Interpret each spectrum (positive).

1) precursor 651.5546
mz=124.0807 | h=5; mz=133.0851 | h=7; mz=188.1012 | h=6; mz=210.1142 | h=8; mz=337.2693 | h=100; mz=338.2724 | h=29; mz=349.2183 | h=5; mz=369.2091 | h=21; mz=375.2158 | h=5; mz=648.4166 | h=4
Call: The ion is C38H76NaO6+. This scan alone may not settle the call. Estimated probability 0.90. tR 8.2 min.

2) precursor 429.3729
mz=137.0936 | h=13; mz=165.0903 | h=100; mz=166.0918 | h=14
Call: Tentative composition C29H49O2+. Another ion of the same compound would help confirm this. Estimated probability 0.59. tR 8.9 min.

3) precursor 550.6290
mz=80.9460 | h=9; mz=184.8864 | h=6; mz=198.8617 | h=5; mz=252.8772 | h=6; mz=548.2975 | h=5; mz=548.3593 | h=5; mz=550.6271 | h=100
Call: Reads as inorganic or metal-containing ion. Estimated probability 0.65. tR 9.8 min.

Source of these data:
Organism or sample type: Homo sapiens
Acquired on: maXis
Preparation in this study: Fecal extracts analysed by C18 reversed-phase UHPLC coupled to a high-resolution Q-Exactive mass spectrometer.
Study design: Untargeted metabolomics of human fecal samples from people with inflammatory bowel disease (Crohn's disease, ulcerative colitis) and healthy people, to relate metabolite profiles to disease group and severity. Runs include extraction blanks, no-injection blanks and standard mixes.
Material: feces
Clinical group: Crohn's disease
Dataset: IBD Severity Part 2 Human Samples
Repository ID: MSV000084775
